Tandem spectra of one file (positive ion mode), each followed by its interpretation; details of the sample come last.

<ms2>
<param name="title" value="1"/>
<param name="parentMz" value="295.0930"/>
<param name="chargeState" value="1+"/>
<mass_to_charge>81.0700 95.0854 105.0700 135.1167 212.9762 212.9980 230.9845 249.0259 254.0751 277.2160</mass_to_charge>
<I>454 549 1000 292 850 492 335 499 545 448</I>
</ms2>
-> Ion formula C13H20KO5+; adduct and structure open. This ion alone may not settle the call. Observed at 4.6 min.

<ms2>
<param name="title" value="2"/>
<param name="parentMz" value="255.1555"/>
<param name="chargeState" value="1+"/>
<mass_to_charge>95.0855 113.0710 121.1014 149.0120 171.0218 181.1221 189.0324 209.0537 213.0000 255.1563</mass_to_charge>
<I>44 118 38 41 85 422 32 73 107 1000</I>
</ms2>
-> Likely formula C12H24O4 ([M+Na]+, ion C12H24NaO4+). This ion alone may not settle the call. Observed at 4.5 min.

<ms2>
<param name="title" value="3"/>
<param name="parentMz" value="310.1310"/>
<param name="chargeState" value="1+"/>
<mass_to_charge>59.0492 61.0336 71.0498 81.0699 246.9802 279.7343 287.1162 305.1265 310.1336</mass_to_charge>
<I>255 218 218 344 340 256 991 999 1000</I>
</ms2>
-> Small ions: 81.0699 C6H9+, 59.0492 C3H7O+. Observed at 5.1 min.

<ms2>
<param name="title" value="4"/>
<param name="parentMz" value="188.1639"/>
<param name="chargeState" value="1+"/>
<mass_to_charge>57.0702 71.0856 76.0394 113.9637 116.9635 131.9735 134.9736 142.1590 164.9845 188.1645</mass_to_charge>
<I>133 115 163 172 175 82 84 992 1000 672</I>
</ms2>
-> Main product ions: 142.1590 C9H20N+, 76.0394 C2H6NO2+, 71.0856 C5H11+, 57.0702 C4H9+. Likely formula C10H21NO2 ([M+H]+, ion C10H22NO2+). Class: Carboxylic acids and derivatives. Observed at 4.0 min.
Chance of each structure for C10H21NO2 [M+H]+: 2-(octylamino)acetic acid, CCCCCCCCNCC(=O)O (0.24); other (0.76)

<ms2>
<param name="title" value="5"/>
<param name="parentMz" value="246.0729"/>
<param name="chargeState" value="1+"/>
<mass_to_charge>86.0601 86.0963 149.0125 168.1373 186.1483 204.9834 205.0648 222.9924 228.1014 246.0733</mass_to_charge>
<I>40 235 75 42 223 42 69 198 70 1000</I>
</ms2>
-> Ion formula C11H13NNaO4+; adduct and structure open. This ion alone may not settle the call. Observed at 3.2 min.

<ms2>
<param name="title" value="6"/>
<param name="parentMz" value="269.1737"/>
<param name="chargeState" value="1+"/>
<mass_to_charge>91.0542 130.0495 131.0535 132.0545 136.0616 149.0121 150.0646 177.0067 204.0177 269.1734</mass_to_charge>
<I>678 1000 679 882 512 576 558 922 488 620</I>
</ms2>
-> Ion formula probably C15H25O4+. Some main peaks are unassigned, so the spectrum may be mixed. Observed at 3.4 min.

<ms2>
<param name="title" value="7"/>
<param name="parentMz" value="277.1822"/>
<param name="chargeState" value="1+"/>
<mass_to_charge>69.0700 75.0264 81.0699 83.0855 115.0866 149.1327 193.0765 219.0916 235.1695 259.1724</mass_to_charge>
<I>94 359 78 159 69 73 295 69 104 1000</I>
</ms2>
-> Assigned ions: 259.1724 C14H27O2S+, 83.0855 C6H11+, 75.0264 C3H7S+, 69.0700 C5H9+. Ion formula probably C14H29O3S+. Observed at 5.1 min.

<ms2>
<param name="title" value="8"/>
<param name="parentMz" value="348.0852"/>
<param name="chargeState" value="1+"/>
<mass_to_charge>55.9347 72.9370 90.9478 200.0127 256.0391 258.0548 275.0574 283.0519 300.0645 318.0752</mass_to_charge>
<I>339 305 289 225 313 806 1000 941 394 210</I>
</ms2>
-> Reads as iron adduct ion (FeC10H27NO6Cl+). Observed at 4.3 min.

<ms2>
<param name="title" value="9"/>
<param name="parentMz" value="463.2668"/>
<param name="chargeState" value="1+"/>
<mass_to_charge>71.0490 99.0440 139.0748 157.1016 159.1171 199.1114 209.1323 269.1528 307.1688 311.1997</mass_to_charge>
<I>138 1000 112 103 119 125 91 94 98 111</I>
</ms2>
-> Main product ions: 311.1997 C21H27O2+, 199.1114 C14H15O+, 159.1171 C12H15+, 139.0748 C8H11O2+, 99.0440 C5H7O2+, 71.0490 C4H7O+. Ion formula probably C26H39O7+. Observed at 4.6 min.

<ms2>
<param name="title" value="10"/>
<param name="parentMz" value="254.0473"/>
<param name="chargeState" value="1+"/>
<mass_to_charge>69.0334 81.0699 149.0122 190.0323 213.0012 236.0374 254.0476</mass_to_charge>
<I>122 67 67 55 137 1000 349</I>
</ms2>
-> Peaks explained: 236.0374 C11H10NO3S+, 190.0323 C10H8NOS+, 81.0699 C6H9+, 69.0334 C4H5O+. Ion formula probably C11H12NO4S+. Observed at 3.3 min.

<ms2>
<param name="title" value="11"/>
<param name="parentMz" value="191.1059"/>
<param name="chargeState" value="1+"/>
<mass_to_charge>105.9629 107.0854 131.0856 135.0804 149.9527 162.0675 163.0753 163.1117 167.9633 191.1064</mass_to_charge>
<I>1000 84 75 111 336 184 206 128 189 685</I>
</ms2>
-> Peaks explained: 163.1117 C11H15O+, 163.0753 C10H11O2+, 135.0804 C9H11O+, 107.0854 C8H11+. Ion formula probably C12H15O2+. Some main peaks are unassigned, so the spectrum may be mixed. Observed at 4.5 min.

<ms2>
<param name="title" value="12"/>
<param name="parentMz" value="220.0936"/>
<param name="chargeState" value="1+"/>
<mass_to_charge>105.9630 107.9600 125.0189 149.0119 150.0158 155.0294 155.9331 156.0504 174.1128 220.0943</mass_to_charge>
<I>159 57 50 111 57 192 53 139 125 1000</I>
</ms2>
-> Ion formula probably C10H15NNaO3+. This ion alone may not settle the call. Observed at 3.2 min.

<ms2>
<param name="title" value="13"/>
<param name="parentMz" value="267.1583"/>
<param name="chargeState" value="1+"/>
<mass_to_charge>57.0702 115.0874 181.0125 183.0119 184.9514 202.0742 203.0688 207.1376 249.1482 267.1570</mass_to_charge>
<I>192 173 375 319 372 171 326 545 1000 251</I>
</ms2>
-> Fragments: 249.1482 C15H21O3+, 207.1376 C13H19O2+. Ion formula C15H23O4+; adduct and structure open. Observed at 5.4 min.

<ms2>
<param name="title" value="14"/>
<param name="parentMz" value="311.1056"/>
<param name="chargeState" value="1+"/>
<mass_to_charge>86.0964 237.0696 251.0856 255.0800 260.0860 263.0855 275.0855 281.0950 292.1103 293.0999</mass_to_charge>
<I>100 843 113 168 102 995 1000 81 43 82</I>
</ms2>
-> Ranked ion formulas (unconfirmed): C22H15O2+ (score 0.84, explains 69%); C14H19N2O4S+ (score 0.13, explains 75%). Under C22H15O2+: fragment formulas: 263.0855 C21H11+, 255.0800 C19H11O+, 251.0856 C20H11+. Mass differences fit 2 H2O to 275.0855, C2H4O2 to 251.0856. Observed at 4.4 min.

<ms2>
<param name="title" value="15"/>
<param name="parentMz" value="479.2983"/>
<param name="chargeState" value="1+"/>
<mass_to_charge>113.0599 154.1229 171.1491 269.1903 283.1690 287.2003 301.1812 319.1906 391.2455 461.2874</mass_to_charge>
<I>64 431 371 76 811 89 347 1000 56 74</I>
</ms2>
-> Likely formula C27H42O7 ([M+H]+, ion C27H43O7+). Some main peaks are unassigned, so the spectrum may be mixed. Observed at 4.7 min.

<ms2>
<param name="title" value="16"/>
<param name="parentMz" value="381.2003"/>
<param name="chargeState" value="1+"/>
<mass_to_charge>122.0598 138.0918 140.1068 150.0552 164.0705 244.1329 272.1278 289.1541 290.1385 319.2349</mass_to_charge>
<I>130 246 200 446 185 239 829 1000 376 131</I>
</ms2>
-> Peaks explained: 289.1541 C16H21N2O3+, 272.1278 C16H18NO3+, 150.0552 C8H8NO2+. Likely formula C19H28N2O6 ([M+H]+, ion C19H29N2O6+). Observed at 3.7 min.

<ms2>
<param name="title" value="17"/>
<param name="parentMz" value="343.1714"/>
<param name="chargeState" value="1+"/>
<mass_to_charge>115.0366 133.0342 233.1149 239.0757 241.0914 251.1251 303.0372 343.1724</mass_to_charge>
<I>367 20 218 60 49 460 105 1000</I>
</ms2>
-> Ranked ion formulas (unconfirmed): C15H28NaO7+ (score 0.18, explains 51%). Observed at 3.4 min.

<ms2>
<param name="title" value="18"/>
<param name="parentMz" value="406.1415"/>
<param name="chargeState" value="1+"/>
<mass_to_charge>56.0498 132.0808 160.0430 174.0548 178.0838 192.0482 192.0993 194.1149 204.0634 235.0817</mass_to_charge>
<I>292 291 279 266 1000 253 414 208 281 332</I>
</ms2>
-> Peaks explained: 192.0482 C10H10NOS+, 174.0548 C10H8NO2+, 160.0430 C6H10NO2S+, 132.0808 C9H10N+, 56.0498 C3H6N+. Likely formula C19H23N3O5S ([M+H]+, ion C19H24N3O5S+). Observed at 3.8 min.

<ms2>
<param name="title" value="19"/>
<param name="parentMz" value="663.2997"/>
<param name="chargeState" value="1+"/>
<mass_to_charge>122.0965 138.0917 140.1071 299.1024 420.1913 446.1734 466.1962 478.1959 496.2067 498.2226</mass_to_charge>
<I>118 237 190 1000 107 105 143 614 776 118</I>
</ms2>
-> Ion formula probably C35H43N4O9+. This scan alone may not settle the call. Observed at 4.1 min.

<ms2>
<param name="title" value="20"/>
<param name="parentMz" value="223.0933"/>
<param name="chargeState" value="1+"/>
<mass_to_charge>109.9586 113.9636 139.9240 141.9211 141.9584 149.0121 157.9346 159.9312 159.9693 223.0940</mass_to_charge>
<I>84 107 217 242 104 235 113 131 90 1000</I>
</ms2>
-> Likely inorganic or metal-containing ion. This scan alone may not settle the call. Observed at 3.8 min.

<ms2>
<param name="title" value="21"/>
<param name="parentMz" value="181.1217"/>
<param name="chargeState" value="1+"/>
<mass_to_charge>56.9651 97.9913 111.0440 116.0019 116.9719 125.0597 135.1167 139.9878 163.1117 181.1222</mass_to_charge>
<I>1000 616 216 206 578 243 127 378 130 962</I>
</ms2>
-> Peaks explained: 163.1117 C11H15O+, 135.1167 C10H15+, 125.0597 C7H9O2+, 111.0440 C6H7O2+. Ion formula C11H17O2+; adduct and structure open. Some main peaks are unassigned, so the spectrum may be mixed. Observed at 5.0 min.

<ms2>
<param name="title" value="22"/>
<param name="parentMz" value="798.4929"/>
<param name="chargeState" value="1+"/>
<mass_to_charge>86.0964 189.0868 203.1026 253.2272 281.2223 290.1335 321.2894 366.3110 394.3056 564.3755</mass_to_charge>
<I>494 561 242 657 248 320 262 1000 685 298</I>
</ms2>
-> Small ions: 86.0964 C5H12N+. Often a marker: 86.0964 (leucine or isoleucine immonium); isomers are possible. Observed at 5.2 min.

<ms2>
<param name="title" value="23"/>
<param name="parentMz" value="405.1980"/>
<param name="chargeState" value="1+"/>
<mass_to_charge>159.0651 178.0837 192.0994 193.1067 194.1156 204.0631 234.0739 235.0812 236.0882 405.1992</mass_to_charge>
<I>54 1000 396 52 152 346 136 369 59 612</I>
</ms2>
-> Likely formula C19H30N2O6 ([M+Na]+, ion C19H30N2NaO6+). This ion alone may not settle the call. Observed at 3.9 min.

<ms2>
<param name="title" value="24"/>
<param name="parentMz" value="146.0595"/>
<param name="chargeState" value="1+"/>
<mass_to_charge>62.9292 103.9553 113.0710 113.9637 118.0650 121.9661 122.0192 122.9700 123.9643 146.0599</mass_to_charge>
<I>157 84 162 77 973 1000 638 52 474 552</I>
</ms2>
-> Ion formula C9H8NO+; adduct and structure open. This scan alone may not settle the call. Some main peaks are unassigned, so the spectrum may be mixed. Observed at 4.0 min.

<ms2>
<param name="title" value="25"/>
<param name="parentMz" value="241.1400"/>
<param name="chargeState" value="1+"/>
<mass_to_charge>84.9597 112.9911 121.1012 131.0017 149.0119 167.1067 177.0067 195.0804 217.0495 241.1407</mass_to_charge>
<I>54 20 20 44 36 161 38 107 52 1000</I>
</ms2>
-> No confident match or formula. Observed at 4.0 min.

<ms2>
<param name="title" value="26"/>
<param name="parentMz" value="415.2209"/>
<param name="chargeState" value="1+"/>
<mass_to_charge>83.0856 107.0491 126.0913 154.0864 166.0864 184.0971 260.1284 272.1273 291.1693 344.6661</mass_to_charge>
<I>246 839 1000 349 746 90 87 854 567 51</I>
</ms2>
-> Fragment formulas: 272.1273 C16H18NO3+, 126.0913 C7H12NO+, 107.0491 C7H7O+. Likely formula C23H30N2O5 ([M+H]+, ion C23H31N2O5+). Observed at 4.2 min.

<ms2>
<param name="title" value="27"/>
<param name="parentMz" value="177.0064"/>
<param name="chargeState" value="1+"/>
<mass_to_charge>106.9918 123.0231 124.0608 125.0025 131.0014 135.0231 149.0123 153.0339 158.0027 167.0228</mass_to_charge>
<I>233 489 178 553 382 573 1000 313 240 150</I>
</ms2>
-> Reads as calcium adduct ion (CaC5H8NO2Na+). Observed at 4.2 min.

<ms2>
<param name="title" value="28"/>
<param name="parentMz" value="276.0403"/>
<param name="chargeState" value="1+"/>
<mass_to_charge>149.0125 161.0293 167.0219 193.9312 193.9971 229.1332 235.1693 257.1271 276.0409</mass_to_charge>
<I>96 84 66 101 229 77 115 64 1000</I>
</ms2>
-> Ion formula C10H11N3NaO3S+; adduct and structure open. This ion alone may not settle the call. Observed at 4.0 min.

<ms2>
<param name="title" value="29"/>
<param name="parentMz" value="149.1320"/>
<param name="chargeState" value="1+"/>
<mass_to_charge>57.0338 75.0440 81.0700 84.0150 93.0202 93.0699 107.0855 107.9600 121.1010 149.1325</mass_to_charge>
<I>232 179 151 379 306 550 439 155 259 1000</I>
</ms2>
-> Fragment formulas: 121.1010 C9H13+, 107.0855 C8H11+, 93.0699 C7H9+, 81.0700 C6H9+. Ion formula C11H17+; adduct and structure open. May be an in-source fragment. Observed at 5.1 min.

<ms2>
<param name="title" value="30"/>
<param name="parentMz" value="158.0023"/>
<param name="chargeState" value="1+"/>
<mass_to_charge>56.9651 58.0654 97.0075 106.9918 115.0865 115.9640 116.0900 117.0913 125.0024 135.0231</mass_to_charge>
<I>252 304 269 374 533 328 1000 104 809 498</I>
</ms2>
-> Reads as calcium adduct ion (CaC6H4N3+). Observed at 4.7 min.

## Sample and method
Source: Pan troglodytes
MS platform: Q Exactive
Method: LC-MS/MS, Q Exactive, DDA
Material: feces
Extract: 50% methanol
Study: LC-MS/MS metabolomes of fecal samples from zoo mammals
